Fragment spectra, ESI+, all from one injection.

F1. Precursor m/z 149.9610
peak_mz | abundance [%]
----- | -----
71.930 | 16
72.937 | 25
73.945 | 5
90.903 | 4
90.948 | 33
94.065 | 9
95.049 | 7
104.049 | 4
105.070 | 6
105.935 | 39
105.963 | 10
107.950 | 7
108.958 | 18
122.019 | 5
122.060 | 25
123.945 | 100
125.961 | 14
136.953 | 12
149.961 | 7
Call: Likely inorganic or metal-containing ion. Confidence 0.80. It comes off at 96 s.

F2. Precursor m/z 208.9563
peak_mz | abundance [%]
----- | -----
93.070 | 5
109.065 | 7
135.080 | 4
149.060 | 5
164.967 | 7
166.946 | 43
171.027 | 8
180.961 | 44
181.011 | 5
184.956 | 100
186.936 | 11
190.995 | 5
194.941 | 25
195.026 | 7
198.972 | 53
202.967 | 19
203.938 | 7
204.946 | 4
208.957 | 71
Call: Mass differences fit CO to 180.961, C2H2O to 166.946. It comes off at 93 s.

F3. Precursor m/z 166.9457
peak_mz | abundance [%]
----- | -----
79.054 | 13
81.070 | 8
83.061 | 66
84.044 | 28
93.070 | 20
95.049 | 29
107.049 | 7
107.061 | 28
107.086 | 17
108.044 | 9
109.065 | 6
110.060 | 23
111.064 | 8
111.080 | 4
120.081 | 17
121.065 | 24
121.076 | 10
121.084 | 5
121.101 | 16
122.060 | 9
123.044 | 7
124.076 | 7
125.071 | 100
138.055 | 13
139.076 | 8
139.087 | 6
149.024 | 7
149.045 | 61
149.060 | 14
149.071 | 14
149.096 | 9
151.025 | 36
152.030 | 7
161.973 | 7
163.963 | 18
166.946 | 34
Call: Not annotated. It comes off at 68 s.

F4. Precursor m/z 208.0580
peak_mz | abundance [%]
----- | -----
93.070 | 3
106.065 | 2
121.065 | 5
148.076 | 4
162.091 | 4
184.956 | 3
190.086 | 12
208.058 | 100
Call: The ion is C8H11NNaO4+. Another ion of the same compound would help confirm this. It comes off at 58 s.

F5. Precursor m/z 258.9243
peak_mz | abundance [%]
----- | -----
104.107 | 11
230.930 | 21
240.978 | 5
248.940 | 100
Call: Likely inorganic or metal-containing ion. Confidence 0.65. It comes off at 74 s.

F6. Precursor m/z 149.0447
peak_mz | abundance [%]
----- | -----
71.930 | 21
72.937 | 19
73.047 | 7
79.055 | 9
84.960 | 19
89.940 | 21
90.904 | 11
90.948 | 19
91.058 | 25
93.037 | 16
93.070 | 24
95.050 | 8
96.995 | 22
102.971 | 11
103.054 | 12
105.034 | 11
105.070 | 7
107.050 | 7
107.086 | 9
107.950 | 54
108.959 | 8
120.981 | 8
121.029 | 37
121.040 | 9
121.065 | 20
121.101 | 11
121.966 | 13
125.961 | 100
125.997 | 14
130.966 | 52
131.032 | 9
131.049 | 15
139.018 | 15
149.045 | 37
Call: Low-mass fragments fit 95.050 C6H7O+. It comes off at 40 s.

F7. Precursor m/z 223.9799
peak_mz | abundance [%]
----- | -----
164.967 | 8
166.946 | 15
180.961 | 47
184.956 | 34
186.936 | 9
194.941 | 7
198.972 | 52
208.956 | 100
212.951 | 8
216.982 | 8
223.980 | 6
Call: Likely inorganic or metal-containing ion. Confidence 0.80. It comes off at 94 s.

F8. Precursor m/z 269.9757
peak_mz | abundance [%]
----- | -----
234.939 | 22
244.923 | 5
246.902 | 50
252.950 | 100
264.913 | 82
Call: Mass differences fit NH3 to 252.950, H2O + NH3 to 234.939. It comes off at 73 s.

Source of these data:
Mass spectrometer: Q Exactive
Study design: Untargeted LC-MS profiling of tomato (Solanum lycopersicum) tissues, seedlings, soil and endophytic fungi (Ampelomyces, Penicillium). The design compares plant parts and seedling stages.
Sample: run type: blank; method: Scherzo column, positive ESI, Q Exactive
Dataset: Tomato Endophyte Positive Mode
